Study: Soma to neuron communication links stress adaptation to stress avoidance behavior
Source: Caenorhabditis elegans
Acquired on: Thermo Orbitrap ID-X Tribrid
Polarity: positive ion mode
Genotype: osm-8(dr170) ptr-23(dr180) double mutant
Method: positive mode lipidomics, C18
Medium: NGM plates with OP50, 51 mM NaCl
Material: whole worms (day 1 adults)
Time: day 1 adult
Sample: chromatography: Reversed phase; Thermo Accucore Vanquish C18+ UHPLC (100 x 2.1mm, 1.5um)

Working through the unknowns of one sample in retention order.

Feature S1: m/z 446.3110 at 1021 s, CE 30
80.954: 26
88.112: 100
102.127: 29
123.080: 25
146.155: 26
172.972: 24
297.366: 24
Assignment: Tentative formulas, best first: C23H44NO7+ 0.60. If C23H44NO7+: fragment formulas: 123.080 C8H11O+, 102.127 C6H16N+, 88.112 C5H14N+. The spectrum may be mixed.

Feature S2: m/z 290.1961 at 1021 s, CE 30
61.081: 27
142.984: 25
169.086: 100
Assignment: Best ion formula, uncertain: C14H28NO5+. A better scan would help confirm this. Much of the strong signal is not assigned to this ion. The spectrum may be mixed.

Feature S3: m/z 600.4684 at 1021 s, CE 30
80.075: 22
88.118: 24
89.060: 94 C4H9O2+
133.086: 100 C6H13O3+
146.931: 28
177.111: 24
Assignment: Tentatively Polidocanol, CCCCCCCCCCCCOCCOCCOCCOCCOCCOCCOCCOCCOCCO or a related isomer (C30H62O10, [M+NH4]+). A better scan would help confirm this. The spectrum may be mixed.
Ranked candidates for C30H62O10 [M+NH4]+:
56% Polidocanol, CCCCCCCCCCCCOCCOCCOCCOCCOCCOCCOCCOCCOCCO
44% other

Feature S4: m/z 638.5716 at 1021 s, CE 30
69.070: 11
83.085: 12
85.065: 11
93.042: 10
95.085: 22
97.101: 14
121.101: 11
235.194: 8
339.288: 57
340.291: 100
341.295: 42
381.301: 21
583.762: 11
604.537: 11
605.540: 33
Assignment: Ion formula C39H76NO5+; adduct and structure open.

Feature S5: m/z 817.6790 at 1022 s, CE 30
184.073: 100 C5H15NO4P+
185.077: 5
Assignment: Probably SM 41:1;O3, C46H93N2O7P, as [M+H]+. This ion alone may not settle the call.

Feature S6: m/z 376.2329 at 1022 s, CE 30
88.112: 100 C5H14N+
97.065: 57 C6H9O+
199.937: 45
206.823: 45
Assignment: Best ion formula, uncertain: C18H34NO7+.

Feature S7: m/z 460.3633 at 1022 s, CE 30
59.060: 44
88.112: 41
102.128: 35
119.085: 54 C9H11+
159.066: 100 C7H11O4+
236.226: 29
241.931: 25
352.705: 29
383.315: 99 C23H43O4+ loss of C2H7NO2
398.377: 27
Assignment: Ion formula C25H50NO6+; adduct and structure open. A better scan would help confirm this. The spectrum may be mixed.

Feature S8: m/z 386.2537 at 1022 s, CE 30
85.051: 24
88.112: 100 C5H14N+
97.065: 23 C6H9O+
102.127: 24 C6H16N+
Assignment: Best ion formula, uncertain: C20H36NO6+. This ion alone may not settle the call. The spectrum may be mixed.

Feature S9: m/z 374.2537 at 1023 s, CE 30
59.060: 63
88.112: 100 C5H14N+
102.128: 52 C6H16N+
236.223: 39
266.051: 43
Assignment: Best ion formula, uncertain: C19H36NO6+. A better scan would help confirm this. The spectrum may be mixed.

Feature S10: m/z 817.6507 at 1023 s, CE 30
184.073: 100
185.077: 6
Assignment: Lipid PC 38:1 (C46H90NO8P, [M+H]+); chains and positions are not fixed. The selected precursor is its M+1 isotope peak. The spectrum may be mixed.

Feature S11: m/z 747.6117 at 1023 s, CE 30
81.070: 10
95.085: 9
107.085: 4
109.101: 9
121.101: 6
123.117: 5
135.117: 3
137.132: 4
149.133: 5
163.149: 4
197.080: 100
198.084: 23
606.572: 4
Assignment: Tentatively ubiquinol-8, COc1c(O)c(C)c(CC=C(C)CCC=C(C)CCC=C(C)CCC=C(C)CCC=C(C)CCC=C(C)CCC=C(C)CCC=C(C)C)c(O)c1OC (C49H76O4, [M+NH4]+). The selected precursor is its M+1 isotope peak.

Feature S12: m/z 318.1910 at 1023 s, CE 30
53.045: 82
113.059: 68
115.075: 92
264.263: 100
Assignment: Ion formula C15H28NO6+; adduct and structure open. A better scan would help confirm this. Much of the strong signal is not assigned to this ion.

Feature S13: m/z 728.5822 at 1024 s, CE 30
79.054: 16 C6H7+
81.070: 34 C6H9+
85.065: 43 C5H9O+
91.054: 13 C7H7+
93.070: 36 C7H9+
95.085: 37 C7H11+
103.874: 14
105.070: 17 C8H9+
109.101: 18 C8H13+
117.070: 14 C9H9+
119.086: 15 C9H11+
121.101: 28 C9H13+
131.086: 38 C10H11+
133.101: 18 C10H13+
135.117: 21 C10H15+
145.102: 17 C11H13+
159.102: 48 C8H15O3+
185.133: 19 C14H17+
197.081: 42 C10H13O4+
201.165: 35
325.274: 27
339.288: 87
392.301: 16
409.332: 68 C28H43NO+•
410.334: 100
443.317: 24
444.322: 25 C28H44O4+•
610.495: 27 C40H66O4+•
Assignment: Ion formula C45H78NO6+; adduct and structure open.

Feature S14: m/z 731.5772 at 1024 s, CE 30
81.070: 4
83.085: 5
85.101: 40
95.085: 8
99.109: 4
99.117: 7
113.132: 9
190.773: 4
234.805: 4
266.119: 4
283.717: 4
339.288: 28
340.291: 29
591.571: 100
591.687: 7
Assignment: Ion formula C41H81NO7P+; adduct and structure open. The selected precursor is its M+1 isotope peak.

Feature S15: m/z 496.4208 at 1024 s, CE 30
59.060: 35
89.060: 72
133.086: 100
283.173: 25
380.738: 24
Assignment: Best ion formula, uncertain: C26H58NO7+.
Ranked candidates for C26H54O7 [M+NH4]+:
18% 3,6,9,12,15,18-Hexaoxadotriacontan-1-ol, CCCCCCCCCCCCCCOCCOCCOCCOCCOCCOCCO
82% other

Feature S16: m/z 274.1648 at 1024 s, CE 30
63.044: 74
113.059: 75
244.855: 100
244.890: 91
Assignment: Best ion formula, uncertain: C13H24NO5+. A better scan would help confirm this. The spectrum may be mixed.

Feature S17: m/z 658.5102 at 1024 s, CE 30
88.111: 19
89.059: 100 C4H9O2+
133.085: 71 C6H13O3+
639.608: 17
Assignment: C33H72NO11+; most likely C33H68O11 as [M+NH4]+. No structure assigned.
Ranked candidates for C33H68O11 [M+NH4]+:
18% C13-Alcohol-10-ethoxylate, CCCCCCCCCCCCCOCCOCCOCCOCCOCCOCCOCCOCCOCCOCCO
82% other

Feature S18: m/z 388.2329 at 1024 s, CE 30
52.977: 14
74.097: 15 C4H12N+
88.112: 100 C5H14N+
248.751: 15
325.685: 14
Assignment: Best ion formula, uncertain: C19H34NO7+. This ion alone may not settle the call. The spectrum may be mixed.

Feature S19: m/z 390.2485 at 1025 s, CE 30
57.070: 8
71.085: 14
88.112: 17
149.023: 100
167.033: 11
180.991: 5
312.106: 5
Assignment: Low-mass fragments fit 167.033 C8H7O4+, 88.112 C5H14N+, 71.085 C5H11+, 57.070 C4H9+.
